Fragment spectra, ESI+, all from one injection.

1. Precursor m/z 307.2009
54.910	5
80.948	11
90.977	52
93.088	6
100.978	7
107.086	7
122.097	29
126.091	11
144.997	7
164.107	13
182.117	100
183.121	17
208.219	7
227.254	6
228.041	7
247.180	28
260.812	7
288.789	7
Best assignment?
Neutral losses: C2H4O2 to 247.180. Small ions: 164.107 C10H14NO+, 126.091 C7H12NO+, 122.097 C8H12N+, 107.086 C8H11+. No formula scored well. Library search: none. Observed at 218 s.

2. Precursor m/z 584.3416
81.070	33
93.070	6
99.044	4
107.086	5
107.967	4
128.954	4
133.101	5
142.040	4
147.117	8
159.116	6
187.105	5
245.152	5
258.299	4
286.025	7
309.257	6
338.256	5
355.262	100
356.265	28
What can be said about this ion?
Ion C30H50NO10+, likely [M+NH4]+ of C30H46O10; structure open. Likely class: Steroids and steroid derivatives. Observed at 221 s.
Annotated peaks: 81.070 C6H9+; 93.070 C7H9+; 107.086 C8H11+; 133.101 C10H13+; 147.117 C11H15+; 159.116 C12H15+; 245.152 C16H21O2+; 309.257 C23H33+; 355.262 C24H35O2+

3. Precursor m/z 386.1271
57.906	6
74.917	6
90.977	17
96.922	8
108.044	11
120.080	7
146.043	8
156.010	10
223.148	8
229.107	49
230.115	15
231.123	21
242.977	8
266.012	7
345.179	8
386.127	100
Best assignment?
Tentative composition C18H20N5O3S+. Observed at 270 s.
Annotated peaks: 108.044 C6H6NO+; 120.080 C8H10N+; 156.010 C6H6NO2S+; 229.107 C12H13N4O+; 231.123 C12H15N4O+; 386.127 precursor

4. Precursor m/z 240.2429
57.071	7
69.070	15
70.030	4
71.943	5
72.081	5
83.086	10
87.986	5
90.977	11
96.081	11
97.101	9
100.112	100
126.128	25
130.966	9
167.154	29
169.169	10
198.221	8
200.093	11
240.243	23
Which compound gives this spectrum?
Ion C14H30N3+, likely [M+H]+ of C14H29N3; structure open. Observed at 444 s.
Annotated peaks: 57.071 C4H9+; 69.070 C5H9+; 72.081 C4H10N+; 83.086 C6H11+; 96.081 C6H10N+; 97.101 C7H13+; 100.112 C6H14N+; 126.128 C8H16N+; 167.154 C10H19N2+ (C4H11N lost); 169.169 C10H21N2+ (C4H9N lost); 198.221 C13H28N+ (CH2N2 lost); 240.243 precursor

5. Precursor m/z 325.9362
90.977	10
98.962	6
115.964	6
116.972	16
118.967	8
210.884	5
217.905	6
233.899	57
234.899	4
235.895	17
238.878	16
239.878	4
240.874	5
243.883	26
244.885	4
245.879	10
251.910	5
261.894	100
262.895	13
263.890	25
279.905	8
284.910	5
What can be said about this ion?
Reads as inorganic or metal-containing ion. Observed at 448 s.

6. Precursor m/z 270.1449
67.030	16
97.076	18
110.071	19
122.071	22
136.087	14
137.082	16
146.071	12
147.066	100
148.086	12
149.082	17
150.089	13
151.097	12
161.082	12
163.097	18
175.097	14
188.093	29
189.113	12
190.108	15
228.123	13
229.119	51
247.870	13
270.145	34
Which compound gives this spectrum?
Small ions: 163.097 C8H11N4+, 161.082 C8H9N4+, 151.097 C7H11N4+, 149.082 C7H9N4+, 148.086 C8H10N3+, 147.066 C7H7N4+, 137.082 C6H9N4+, 136.087 C7H10N3+, 122.071 C6H8N3+, 110.071 C5H8N3+, 97.076 C5H9N2+. Tentative formulas, best first: C13H16N7+ 0.17. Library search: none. Observed at 488 s.

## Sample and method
Sample origin: Homo sapiens
MS platform: Q Exactive
Study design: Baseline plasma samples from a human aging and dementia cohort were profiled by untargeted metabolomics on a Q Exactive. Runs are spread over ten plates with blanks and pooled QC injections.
Material: blood plasma
Study: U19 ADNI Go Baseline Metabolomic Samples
